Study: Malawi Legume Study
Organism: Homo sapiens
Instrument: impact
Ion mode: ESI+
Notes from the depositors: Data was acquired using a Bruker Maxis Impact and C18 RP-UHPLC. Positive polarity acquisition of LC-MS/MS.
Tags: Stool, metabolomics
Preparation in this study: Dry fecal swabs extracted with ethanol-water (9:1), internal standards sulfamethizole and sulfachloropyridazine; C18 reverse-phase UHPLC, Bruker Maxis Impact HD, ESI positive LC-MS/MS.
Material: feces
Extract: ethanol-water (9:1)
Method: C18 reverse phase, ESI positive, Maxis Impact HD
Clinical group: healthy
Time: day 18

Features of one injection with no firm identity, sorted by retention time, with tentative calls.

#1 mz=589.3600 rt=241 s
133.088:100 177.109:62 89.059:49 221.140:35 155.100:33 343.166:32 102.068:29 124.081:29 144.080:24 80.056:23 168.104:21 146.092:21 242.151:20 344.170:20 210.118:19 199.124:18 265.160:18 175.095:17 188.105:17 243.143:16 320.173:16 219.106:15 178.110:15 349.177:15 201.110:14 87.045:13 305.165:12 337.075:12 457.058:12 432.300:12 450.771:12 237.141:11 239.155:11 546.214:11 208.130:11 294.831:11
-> Low-mass fragments fit 89.059 C4H9O2+, 87.045 C4H7O2+.

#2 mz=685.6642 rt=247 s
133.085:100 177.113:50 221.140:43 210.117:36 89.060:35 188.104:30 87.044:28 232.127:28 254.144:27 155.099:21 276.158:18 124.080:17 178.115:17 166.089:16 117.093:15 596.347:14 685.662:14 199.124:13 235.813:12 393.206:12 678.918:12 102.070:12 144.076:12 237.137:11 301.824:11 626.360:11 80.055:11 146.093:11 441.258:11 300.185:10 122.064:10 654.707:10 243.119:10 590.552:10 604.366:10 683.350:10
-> Low-mass fragments fit 144.076 C5H10N3O2+, 89.060 C4H9O2+, 87.044 C4H7O2+.

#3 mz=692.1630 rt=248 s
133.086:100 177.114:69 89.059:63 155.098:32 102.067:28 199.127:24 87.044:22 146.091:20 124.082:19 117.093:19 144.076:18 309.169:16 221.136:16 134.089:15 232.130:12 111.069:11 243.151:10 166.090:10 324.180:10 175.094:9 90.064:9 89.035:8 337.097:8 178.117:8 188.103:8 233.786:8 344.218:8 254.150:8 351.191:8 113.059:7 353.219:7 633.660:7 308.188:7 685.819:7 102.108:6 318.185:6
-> Low-mass fragments fit 89.059 C4H9O2+, 87.044 C4H7O2+.

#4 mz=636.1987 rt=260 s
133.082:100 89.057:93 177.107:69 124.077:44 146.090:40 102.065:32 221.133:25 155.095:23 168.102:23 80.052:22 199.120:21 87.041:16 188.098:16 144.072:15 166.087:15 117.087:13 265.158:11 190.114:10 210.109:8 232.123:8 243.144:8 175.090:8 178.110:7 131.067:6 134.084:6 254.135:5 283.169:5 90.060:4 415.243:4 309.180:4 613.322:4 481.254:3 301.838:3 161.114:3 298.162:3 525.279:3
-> Low-mass fragments fit 124.077 C7H10NO+, 102.065 C3H8N3O+.

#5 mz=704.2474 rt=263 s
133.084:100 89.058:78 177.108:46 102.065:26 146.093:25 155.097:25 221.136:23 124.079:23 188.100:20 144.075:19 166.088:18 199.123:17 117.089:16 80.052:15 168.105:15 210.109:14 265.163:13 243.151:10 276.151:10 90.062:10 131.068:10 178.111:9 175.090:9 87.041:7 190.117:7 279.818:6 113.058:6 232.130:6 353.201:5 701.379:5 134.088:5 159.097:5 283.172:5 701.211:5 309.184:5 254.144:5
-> No confident match or formula.

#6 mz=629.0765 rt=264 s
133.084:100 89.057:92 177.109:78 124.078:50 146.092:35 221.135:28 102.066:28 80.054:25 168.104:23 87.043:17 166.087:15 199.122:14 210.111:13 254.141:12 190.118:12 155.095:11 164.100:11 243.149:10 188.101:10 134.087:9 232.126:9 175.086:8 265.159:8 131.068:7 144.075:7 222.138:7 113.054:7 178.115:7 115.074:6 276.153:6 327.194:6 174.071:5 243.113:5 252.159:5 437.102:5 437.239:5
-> Low-mass fragments fit 146.092 C5H12N3O2+, 87.043 C4H7O2+.

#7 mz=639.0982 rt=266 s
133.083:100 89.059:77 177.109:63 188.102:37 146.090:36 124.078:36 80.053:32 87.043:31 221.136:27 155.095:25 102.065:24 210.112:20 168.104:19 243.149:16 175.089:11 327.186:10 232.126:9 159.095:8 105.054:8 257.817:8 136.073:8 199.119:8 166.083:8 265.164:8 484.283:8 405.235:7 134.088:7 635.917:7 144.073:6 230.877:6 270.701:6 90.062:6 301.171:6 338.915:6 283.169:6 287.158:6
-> Low-mass fragments fit 105.054 C4H9O3+, 102.065 C3H8N3O+, 89.059 C4H9O2+, 87.043 C4H7O2+.
